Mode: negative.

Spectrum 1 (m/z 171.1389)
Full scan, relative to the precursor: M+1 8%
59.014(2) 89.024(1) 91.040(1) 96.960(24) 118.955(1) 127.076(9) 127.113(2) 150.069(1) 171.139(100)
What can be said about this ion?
C10H19O2-; most likely C10H20O2 as [M-H]-. No structure assigned. Eluted at 0.9 min. Collision energy 40.

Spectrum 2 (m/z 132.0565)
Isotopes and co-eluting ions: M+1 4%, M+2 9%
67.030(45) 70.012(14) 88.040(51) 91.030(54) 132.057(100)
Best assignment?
C7H6N3-; most likely C7H7N3 as [M-H]-. No structure assigned. (p = 0.76). Eluted at 0.9 min. Collision energy 40.

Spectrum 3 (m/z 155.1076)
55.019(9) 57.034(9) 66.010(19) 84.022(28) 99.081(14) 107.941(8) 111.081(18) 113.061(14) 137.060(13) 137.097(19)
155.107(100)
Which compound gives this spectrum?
Tentatively 4-Hydroxynonenal, CCCCCC(O)C=CC=O or a related isomer (C9H16O2, [M-H]-). (p = 0.55) The spectrum may be mixed. Eluted at 0.9 min. Collision energy 40.
Chance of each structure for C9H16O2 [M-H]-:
  4-Hydroxynonenal, CCCCCC(O)C=CC=O, p=0.29
  not listed, p=0.71

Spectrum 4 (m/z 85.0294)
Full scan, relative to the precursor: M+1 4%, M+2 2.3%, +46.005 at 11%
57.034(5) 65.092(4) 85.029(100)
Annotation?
C4H5O2-; most likely C4H6O2 as [M-H]-. No structure assigned. (p = 0.88). Eluted at 0.9 min. Collision energy 40.

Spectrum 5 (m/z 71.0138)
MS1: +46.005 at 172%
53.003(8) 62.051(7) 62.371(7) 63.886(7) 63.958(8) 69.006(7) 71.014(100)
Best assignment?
C3H3O2-; most likely C3H4O2 as [M-H]-. No structure assigned. Eluted at 0.9 min. Collision energy 40.

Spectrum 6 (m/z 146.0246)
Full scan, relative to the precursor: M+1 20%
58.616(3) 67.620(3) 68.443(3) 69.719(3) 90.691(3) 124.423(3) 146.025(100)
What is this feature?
Composition C8H4NO2-; not identified further. This scan alone may not settle the call. Eluted at 0.9 min. Collision energy 40.

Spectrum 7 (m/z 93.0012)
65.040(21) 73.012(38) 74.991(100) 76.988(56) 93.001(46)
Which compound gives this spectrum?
Ion formula probably C2H5O2S-. This ion alone may not settle the call. The spectrum may be mixed. Eluted at 0.9 min. Collision energy 40.

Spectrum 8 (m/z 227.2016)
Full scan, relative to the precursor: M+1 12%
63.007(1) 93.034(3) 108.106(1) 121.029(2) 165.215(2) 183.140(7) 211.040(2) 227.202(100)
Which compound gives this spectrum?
C14H27O2-; most likely C14H28O2 as [M-H]-. No structure assigned. Eluted at 0.9 min. Collision energy 40.

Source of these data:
Instrument: Thermo Q Exactive HF-X Orbitrap
Run type: pooled QC
Method: data-dependent MS/MS, negative mode
Sample: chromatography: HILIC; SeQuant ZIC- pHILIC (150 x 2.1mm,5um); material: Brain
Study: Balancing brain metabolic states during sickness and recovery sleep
